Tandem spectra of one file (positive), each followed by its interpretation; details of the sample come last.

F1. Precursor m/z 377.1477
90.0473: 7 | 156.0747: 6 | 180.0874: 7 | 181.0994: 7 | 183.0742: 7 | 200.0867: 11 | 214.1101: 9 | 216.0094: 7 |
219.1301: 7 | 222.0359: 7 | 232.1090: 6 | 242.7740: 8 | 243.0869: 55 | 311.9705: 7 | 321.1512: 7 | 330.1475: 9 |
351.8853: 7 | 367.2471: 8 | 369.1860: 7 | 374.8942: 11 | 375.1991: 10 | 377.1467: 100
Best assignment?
Tentative composition C20H22N2NaO4+. It comes off at 3.7 min.

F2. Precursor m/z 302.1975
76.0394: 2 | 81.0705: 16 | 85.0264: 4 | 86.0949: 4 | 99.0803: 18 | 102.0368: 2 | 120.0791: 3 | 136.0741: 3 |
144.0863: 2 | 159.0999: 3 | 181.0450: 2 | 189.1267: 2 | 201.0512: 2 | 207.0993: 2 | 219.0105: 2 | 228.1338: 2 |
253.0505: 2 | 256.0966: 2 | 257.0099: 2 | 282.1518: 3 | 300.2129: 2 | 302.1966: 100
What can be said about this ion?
Tentative composition C15H28NO5+. A better scan would help confirm this. (p = 0.87). It comes off at 3.7 min.
Peak assignments: 302.1966 = C15H28NO5+ precursor | 99.0803 = C6H11O+ | 81.0705 = C6H9+ | 76.0394 = C2H6NO2+

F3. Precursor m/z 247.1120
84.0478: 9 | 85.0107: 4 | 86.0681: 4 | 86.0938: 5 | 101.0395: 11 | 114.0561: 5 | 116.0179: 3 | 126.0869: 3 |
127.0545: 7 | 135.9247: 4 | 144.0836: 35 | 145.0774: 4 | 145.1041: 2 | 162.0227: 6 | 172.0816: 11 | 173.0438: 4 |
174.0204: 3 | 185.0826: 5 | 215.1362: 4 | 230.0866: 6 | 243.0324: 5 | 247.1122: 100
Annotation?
Ion C10H19N2O3S+, likely [M+H]+ of C10H18N2O3S; structure open. (p = 0.72). It comes off at 3.7 min.
Peak assignments: 247.1122 = C10H19N2O3S+ precursor | 162.0227 = C5H8NO3S+ | 145.1041 = C8H17S+ | 144.0836 = C7H14NS+ | 127.0545 = C10H7+ | 114.0561 = C5H8NO2+ | 101.0395 = C8H5+ | 85.0107 = C4H5S+

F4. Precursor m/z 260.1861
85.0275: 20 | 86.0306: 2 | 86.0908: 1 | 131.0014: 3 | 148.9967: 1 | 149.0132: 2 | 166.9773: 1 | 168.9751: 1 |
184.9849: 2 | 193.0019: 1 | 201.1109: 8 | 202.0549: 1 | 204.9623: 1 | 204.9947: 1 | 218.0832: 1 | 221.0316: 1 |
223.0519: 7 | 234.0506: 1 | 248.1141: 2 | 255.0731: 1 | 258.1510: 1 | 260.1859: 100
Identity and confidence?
Tentative composition C13H26NO4+. It comes off at 3.9 min.

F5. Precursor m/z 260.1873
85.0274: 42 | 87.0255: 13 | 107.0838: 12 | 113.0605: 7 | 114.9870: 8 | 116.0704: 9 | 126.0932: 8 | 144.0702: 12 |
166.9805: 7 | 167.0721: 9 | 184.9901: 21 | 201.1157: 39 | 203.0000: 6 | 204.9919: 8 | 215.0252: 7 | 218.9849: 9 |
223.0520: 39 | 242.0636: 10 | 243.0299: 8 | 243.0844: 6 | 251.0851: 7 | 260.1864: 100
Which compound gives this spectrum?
The ion is C13H26NO4+. A better scan would help confirm this. It comes off at 3.9 min.

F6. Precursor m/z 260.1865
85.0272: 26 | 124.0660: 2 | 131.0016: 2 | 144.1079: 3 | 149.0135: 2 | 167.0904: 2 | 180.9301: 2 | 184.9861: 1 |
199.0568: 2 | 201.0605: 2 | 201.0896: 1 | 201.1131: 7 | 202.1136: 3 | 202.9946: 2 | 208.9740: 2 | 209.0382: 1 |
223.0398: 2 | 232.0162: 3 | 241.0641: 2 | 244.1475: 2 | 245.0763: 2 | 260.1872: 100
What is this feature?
Tentative composition C13H26NO4+. It comes off at 3.9 min.

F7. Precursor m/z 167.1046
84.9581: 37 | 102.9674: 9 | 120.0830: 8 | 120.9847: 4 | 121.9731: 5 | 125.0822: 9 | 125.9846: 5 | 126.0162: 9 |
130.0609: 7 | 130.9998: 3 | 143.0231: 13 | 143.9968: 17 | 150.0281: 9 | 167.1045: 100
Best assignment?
Tentative composition C8H16NaO2+. This ion alone may not settle the call. It comes off at 3.9 min.

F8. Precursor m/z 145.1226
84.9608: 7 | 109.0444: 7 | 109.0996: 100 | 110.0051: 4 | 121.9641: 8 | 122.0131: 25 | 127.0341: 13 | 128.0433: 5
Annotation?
Ion C8H17O2+, likely [M+H]+ of C8H16O2; structure open. It comes off at 4.0 min.

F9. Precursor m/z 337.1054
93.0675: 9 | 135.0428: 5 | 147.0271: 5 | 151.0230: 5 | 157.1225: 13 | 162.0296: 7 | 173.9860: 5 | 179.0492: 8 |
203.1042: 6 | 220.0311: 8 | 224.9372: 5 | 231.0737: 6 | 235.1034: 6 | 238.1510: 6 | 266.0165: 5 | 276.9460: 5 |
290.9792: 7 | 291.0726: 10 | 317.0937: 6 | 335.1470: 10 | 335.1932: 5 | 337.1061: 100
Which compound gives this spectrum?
Tentative composition C18H18NaO5+. It comes off at 4.2 min.

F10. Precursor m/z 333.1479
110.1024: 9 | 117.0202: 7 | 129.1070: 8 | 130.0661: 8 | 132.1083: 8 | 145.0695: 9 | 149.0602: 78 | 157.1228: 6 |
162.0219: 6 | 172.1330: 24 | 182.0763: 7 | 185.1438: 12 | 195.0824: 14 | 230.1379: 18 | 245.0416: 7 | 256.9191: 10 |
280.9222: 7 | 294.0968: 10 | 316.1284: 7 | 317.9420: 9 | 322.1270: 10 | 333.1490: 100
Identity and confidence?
Fragments with one fitting formula: 157.1228 C9H17O2+, 130.0661 C9H8N+. It comes off at 4.2 min.

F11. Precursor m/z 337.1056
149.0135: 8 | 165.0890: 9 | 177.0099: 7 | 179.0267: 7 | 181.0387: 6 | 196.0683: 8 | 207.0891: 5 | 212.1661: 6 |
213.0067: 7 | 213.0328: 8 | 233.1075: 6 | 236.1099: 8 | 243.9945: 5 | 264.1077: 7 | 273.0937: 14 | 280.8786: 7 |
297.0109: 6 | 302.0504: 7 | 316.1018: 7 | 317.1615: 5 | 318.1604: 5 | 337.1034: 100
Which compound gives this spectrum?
Tentative composition C18H18NaO5+. A better scan would help confirm this. It comes off at 4.3 min.

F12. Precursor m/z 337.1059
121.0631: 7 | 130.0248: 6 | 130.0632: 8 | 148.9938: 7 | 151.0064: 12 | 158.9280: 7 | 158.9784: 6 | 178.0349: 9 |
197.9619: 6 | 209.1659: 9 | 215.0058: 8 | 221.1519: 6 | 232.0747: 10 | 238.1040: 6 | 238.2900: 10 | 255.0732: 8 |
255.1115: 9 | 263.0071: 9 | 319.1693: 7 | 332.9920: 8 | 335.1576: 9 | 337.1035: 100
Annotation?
Tentative composition C18H18NaO5+. A better scan would help confirm this. It comes off at 4.3 min.

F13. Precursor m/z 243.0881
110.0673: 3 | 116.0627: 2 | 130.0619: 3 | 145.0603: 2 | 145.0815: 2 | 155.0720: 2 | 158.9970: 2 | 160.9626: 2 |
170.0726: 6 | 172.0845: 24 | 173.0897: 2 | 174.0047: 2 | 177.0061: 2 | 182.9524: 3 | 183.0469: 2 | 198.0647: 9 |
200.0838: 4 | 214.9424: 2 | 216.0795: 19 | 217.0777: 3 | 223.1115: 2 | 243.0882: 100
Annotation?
Likely lumichrome, Cc1cc2nc3[nH]c(=O)[nH]c(=O)c3nc2cc1C (C12H10N4O2, [M+H]+). It comes off at 4.4 min.

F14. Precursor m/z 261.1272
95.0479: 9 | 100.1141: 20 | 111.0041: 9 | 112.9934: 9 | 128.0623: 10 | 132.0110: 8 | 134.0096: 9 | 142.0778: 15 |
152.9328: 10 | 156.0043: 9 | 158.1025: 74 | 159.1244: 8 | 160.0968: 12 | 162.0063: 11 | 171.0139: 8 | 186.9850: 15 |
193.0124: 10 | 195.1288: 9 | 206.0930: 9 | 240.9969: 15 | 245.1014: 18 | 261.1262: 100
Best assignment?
Tentative composition C11H21N2O3S+. A better scan would help confirm this. Much of the strong signal is not assigned to this ion. It comes off at 4.4 min.

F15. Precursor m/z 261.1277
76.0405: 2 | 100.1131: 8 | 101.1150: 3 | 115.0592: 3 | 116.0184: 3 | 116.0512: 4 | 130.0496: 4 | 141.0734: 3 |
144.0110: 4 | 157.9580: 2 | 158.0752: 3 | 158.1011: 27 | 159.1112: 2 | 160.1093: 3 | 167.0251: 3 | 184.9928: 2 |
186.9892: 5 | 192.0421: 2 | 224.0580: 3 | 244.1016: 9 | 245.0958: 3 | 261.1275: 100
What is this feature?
Ion C11H21N2O3S+, likely [M+H]+ of C11H20N2O3S; structure open. A better scan would help confirm this. (p = 0.74). It comes off at 4.5 min.
Chance of each structure for C11H20N2O3S [M+H]+: 2-[(2-pentyl-1,3-thiazolidine-4-carbonyl)amino]acetic acid, CCCCCC1NC(C(=O)NCC(=O)O)CS1 (0.38) | not listed (0.62)
Peak assignments: 261.1275 = C11H21N2O3S+ precursor | 245.0958 = C10H17N2O3S+ | 244.1016 = C11H18NO3S+ | 158.1011 = C8H16NS+ | 144.0110 = C5H6NO2S+ | 141.0734 = C8H13S+ | 130.0496 = C5H8NO3+ | 100.1131 = C6H14N+

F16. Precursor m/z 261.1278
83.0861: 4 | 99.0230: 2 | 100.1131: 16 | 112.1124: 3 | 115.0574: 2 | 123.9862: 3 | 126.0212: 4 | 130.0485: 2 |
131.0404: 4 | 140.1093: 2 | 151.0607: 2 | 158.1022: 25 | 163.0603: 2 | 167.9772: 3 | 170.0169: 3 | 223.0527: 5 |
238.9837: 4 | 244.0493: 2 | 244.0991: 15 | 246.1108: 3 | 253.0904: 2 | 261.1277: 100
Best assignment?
The ion is C11H21N2O3S+. A better scan would help confirm this. It comes off at 4.5 min.

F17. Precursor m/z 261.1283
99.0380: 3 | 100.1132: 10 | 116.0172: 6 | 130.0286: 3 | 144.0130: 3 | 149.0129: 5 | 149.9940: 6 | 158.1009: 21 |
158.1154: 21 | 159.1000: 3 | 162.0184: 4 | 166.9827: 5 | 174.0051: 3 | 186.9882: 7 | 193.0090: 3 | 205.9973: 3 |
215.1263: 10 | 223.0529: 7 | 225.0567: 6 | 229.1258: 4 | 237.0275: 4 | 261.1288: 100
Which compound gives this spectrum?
Tentative composition C11H21N2O3S+. A better scan would help confirm this. It comes off at 4.5 min.

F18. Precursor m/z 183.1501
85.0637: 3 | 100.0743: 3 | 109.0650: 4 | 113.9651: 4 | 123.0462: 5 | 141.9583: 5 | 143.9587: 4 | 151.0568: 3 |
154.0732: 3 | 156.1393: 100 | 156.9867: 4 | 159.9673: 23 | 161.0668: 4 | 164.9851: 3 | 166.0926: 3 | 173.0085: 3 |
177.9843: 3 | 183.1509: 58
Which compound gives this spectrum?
Ion C10H19N2O+, likely [M+H]+ of C10H18N2O; structure open. A better scan would help confirm this. (p = 0.86). It comes off at 4.5 min.
Peak assignments: 183.1509 = C10H19N2O+ precursor | 156.1393 = C9H18NO+ | 109.0650 = C7H9O+

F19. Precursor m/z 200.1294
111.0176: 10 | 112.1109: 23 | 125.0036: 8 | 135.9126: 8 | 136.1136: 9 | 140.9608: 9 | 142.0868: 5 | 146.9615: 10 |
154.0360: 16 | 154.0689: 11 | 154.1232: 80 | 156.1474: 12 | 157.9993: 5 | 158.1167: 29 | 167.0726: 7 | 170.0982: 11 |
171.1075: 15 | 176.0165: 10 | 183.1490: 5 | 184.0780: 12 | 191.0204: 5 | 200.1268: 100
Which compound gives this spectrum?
Losses from the precursor: CH2O2 to 154.1232, CH2O2 + H2O to 136.1136. Fragments with one fitting formula: 154.1232 C9H16NO+, 142.0868 C7H12NO2+. It comes off at 4.5 min.

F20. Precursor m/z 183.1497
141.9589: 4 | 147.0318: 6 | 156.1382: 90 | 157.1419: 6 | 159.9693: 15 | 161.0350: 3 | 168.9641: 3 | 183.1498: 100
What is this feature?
Ion C10H19N2O+, likely [M+H]+ of C10H18N2O; structure open. A better scan would help confirm this. (p = 0.91). It comes off at 4.6 min.
Peak assignments: 183.1498 = C10H19N2O+ precursor | 156.1382 = C9H18NO+

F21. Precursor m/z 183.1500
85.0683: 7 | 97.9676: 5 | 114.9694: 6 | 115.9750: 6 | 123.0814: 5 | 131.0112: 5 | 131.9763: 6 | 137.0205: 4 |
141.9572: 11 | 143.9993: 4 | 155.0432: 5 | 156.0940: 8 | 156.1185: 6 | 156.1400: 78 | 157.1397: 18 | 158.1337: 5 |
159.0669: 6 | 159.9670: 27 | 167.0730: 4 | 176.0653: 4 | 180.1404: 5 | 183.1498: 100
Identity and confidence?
The ion is C10H19N2O+. A better scan would help confirm this. Much of the strong signal is not assigned to this ion. It comes off at 4.6 min.

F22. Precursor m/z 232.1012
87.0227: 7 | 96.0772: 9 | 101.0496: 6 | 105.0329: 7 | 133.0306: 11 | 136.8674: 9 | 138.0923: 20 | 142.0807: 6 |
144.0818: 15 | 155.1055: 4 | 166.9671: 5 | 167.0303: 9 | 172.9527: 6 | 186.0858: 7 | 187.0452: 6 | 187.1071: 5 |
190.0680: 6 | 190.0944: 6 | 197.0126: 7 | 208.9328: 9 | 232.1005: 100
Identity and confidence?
Tentative composition C10H18NO3S+. A better scan would help confirm this. It comes off at 4.6 min.

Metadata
Source: Mus musculus
Acquired on: Bruker impact HD (Q-TOF)
Preparation in this study: Untargeted LC-MS/MS on a Bruker impact HD Q-TOF of extracts from maternal and fetal tissues, serum, urine, feces and cecal content.
This injection: time: embryonic day 17.5; material: fetal liver
Dataset: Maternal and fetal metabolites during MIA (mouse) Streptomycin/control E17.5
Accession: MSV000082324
